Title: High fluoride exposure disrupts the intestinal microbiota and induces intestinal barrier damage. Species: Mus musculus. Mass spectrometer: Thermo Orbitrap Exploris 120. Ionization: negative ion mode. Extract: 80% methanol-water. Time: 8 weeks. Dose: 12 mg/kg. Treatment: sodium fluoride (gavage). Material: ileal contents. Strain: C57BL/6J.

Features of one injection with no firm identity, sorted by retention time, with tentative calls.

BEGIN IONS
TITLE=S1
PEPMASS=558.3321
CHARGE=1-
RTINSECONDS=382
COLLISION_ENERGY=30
283.263 100 C18H35O2-
508.340 45
224.069 9
100.933 7
80.965 5
END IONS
Likely the lipid LPC 18:0 (C26H54NO7P, [M+Cl]-). (p = 0.86)

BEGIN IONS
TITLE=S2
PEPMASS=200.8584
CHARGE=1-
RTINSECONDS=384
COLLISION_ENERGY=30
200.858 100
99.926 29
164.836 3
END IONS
Reads as inorganic or metal-containing ion. (p = 0.65)

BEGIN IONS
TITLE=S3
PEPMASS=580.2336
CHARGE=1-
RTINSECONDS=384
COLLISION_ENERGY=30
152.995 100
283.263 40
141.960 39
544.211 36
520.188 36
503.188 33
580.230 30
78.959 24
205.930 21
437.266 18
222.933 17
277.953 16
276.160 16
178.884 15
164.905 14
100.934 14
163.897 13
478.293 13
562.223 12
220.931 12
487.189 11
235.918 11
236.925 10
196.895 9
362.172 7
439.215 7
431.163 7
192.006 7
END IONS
Mass differences fit H2O to 562.223. Candidate ion formulas, none certain: C25H43NO10PS- 0.15.

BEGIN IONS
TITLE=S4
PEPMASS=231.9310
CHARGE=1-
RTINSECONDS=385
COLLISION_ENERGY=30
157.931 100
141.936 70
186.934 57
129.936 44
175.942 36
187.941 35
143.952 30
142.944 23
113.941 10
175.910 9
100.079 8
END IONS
Reads as inorganic or metal-containing ion. (p = 0.80)

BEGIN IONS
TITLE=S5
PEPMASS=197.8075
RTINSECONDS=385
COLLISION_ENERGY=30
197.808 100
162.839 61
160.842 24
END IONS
Reads as inorganic or metal-containing ion. (p = 0.65)

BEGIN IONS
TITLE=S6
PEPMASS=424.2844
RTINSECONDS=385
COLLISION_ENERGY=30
164.071 100 C9H10NO2-
424.285 64 precursor
91.055 16 C7H7-
147.045 11 C9H7O2-
58.030 6 C2H4NO-
380.296 5 C26H38NO- loss of CO2
END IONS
A weak lead: FA 18:3 amide of phenylalanine, C27H39NO3, [M-H]-. (p = 0.60)

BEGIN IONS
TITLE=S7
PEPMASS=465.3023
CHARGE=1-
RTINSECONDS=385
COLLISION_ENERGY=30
465.304 100 precursor
96.960 8 HO4S-
196.038 2
203.082 1
140.012 1 C6H4O4-•
116.928 1
336.256 1
197.042 1
268.273 1
END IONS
Likely formula C27H46O4S ([M-H]-, ion C27H45O4S-). This scan alone may not settle the call. (p = 0.84).
Possible structures for C27H46O4S [M-H]- (probability): cholesterol sulfate, CC(C)CCCC(C)C1CCC2C3CC=C4CC(OS(=O)(=O)O)CCC4(C)C3CCC12C, p=30%; CC(C)CCCC(C)C1CCC2C3CC=C4C(OS(=O)(=O)O)CCCC4(C)C3CCC12C, p=10%; CC(CCC(C)(C)C)C1CCC2C3CC=C4CC(OS(=O)(=O)O)CCC4(C)C3CCC12C, p=7%; CC(C)CCCC(C)C1CC2C3CC=C4CC(OS(=O)(=O)O)CCC4(C)C3CCC2(C)C1, p=5%; CC(C)CCCC(C)C1CCC2C3CC=C4CCCC(OS(=O)(=O)O)C4(C)C3CCC12C, p=3%; something else, p=45%

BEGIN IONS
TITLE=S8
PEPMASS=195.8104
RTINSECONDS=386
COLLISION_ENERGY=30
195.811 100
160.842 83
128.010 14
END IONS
Reads as inorganic or metal-containing ion. This scan alone may not settle the call. (p = 0.78)

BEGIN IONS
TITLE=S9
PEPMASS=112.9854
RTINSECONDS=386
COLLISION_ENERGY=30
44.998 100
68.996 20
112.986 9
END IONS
Ion formula C2F3O2-; adduct and structure open. Much of the strong signal is not assigned to this ion.

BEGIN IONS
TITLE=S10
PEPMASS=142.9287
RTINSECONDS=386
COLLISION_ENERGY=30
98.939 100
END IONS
Reads as inorganic or metal-containing ion. This scan alone may not settle the call. (p = 0.78)

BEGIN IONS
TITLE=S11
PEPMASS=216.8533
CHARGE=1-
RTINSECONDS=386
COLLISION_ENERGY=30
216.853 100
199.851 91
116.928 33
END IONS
Reads as inorganic or metal-containing ion. (p = 0.80)

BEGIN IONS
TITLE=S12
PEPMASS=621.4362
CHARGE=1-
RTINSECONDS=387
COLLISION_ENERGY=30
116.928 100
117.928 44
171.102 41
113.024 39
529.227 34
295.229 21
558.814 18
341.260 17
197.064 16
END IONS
Ion formula probably C36H61O8-. Much of the strong signal is not assigned to this ion.

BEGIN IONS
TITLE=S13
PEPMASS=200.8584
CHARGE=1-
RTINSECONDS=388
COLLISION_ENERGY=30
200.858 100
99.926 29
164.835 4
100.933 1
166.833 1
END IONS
Reads as inorganic or metal-containing ion. (p = 0.80)

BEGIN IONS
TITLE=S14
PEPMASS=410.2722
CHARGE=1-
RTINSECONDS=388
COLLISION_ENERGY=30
150.039 100 C8H8NS-
148.043 57 C5H10NO2S-
362.269 56 C22H36NO3- loss of CH4S
364.275 43
149.047 26
318.280 26 C21H36NO- loss of C2H4O2S
320.286 16
304.265 16 C20H34NO-
363.274 11
306.269 9
368.284 8
319.284 6
305.268 5
END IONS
Ion formula probably C23H40NO3S-. (p = 0.51)

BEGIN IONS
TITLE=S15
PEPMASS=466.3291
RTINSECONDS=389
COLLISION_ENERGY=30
96.960 100
405.276 59 C21H42O5P- loss of C2H7NO
140.011 45 C2H7NO4P-
78.959 15 O3P-
116.928 14
423.286 10 C21H44O6P- loss of C2H5N
100.933 8
END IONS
Ion formula probably C23H49NO6P-. (p = 0.74) The spectrum may be mixed.

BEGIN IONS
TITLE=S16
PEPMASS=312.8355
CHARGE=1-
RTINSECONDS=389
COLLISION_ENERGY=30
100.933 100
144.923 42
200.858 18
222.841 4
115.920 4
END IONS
Reads as inorganic or metal-containing ion. (p = 0.80)

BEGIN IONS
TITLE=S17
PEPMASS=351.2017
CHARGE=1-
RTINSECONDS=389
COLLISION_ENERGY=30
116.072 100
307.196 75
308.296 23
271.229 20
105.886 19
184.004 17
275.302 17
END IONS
Ion formula C16H31O8-; adduct and structure open. This scan alone may not settle the call. Much of the strong signal is not assigned to this ion.

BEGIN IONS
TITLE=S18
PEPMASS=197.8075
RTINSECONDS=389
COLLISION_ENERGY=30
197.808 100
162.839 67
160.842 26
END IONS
Reads as inorganic or metal-containing ion. (p = 0.65)

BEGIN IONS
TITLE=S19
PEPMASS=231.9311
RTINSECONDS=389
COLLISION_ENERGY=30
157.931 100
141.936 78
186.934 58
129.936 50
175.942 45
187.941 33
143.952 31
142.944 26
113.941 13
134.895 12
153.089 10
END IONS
Reads as inorganic or metal-containing ion. (p = 0.80)
